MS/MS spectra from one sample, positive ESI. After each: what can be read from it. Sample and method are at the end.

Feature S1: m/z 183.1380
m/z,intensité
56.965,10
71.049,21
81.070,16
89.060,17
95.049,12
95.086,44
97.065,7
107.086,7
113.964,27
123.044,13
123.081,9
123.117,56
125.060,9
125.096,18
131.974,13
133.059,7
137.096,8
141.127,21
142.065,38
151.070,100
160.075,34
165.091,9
Likely formula C11H18O2 ([M+H]+, ion C11H19O2+). Some main peaks are unassigned, so the spectrum may be mixed. Retention time: 2.5 min.

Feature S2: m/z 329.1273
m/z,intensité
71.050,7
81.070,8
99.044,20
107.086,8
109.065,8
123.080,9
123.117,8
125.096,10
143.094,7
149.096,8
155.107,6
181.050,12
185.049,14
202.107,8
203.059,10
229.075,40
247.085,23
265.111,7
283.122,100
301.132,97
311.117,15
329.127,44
Likely metal adduct ion. A better scan would help confirm this. Retention time: 2.5 min.

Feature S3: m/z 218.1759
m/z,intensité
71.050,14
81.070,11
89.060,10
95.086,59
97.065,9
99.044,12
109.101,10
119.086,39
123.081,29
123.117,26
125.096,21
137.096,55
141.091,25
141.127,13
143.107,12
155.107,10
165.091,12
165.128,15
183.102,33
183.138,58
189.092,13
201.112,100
Mass differences fit H2O + NH3 to 183.138. Small ions: 89.060 C4H9O2+, 71.050 C4H7O+. Retention time: 2.6 min.

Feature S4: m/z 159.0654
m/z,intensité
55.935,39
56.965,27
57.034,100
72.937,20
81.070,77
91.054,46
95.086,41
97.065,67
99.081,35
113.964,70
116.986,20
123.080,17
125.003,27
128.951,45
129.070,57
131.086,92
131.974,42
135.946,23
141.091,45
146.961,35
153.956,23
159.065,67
Likely formula C7H10O4 ([M+H]+, ion C7H11O4+). Some main peaks are unassigned, so the spectrum may be mixed. Retention time: 2.6 min.

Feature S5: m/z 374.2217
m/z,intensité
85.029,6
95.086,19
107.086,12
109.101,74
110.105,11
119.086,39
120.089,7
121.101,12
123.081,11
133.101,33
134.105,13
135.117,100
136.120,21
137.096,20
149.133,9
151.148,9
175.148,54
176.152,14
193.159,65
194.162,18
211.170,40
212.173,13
Small ions: 151.148 C11H19+, 149.133 C11H17+, 135.117 C10H15+, 119.086 C9H11+, 109.101 C8H13+, 107.086 C8H11+, 95.086 C7H11+, 85.029 C4H5O2+. Retention time: 2.6 min.

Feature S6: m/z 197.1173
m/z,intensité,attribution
81.070,21,C6H9+
91.054,16,C7H7+
93.070,29,C7H9+
95.049,17,C6H7O+
95.086,21,C7H11+
99.044,17,C5H7O2+ (C6H10O lost)
105.070,16,C8H9+ (C3H8O3 lost)
107.086,38,C8H11+ (C3H6O3 lost)
109.065,21,C7H9O+ (C4H8O2 lost)
109.101,21,C8H13+ (C3H4O3 lost)
119.086,20,C9H11+ (C2H6O3 lost)
123.081,14,
125.060,14,C7H9O2+ (C4H8O lost)
133.101,49,
135.117,47,C10H15+ (CH2O3 lost)
137.096,44,C9H13O+ (C2H4O2 lost)
151.039,28,
151.112,27,C10H15O+ (CH2O2 lost)
161.096,35,C11H13O+ (2 H2O lost)
179.071,21,
179.107,100,C11H15O2+ (H2O lost)
197.117,83,C11H17O3+ precursor
[M+H]+ of C11H16O3, probably Loliolide, CC1(C)CC(O)CC2(C)OC(=O)C=C12. Likely class: Benzofurans. Retention time: 2.6 min.
Candidates for C11H16O3 [M+H]+, with the chance of each: Loliolide, CC1(C)CC(O)CC2(C)OC(=O)C=C12 (81%); something else (19%)

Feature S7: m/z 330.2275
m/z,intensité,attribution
93.070,13,C7H9+
95.049,11,C6H7O+
95.086,13,C7H11+
99.044,20,C5H7O2+
107.086,13,C8H11+
109.065,16,C7H9O+
111.080,12,C7H11O+
121.101,13,
123.081,15,
125.060,15,C7H9O2+
125.096,16,
149.097,14,C10H13O+
153.091,18,C9H13O2+
167.107,23,C10H15O2+
183.102,16,C10H15O3+
209.117,60,
231.138,12,C15H19O2+ (C2H13NO3 lost)
249.149,24,C15H21O3+ (C2H11NO2 lost)
267.159,100,C15H23O4+ (C2H9NO lost)
277.144,13,
295.154,15,
330.230,15,C17H32NO5+ precursor
Likely formula C17H28O5 ([M+NH4]+, ion C17H32NO5+). Retention time: 2.6 min.
Candidates for C17H28O5 [M+NH4]+, with the chance of each: Arteether, CCOC1OC2OC3(C)CCC4C(C)CCC(C1C)C24OO3 (22%); something else (78%)

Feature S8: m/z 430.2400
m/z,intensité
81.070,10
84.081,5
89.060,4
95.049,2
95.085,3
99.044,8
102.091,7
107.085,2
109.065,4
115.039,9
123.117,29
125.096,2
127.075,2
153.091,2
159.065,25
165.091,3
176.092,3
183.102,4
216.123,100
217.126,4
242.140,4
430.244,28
Small ions: 123.117 C9H15+, 115.039 C5H7O3+, 99.044 C5H7O2+, 84.081 C5H10N+, 81.070 C6H9+. Retention time: 2.6 min.

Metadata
Sample origin: Homo sapiens
MS platform: Q Exactive
Extract: ethanol-water (9:1)
Method: C18 positive ESI, Q Exactive
Material: arm skin
Clinical group: healthy
Project: Amerindians UrbanizationGradient
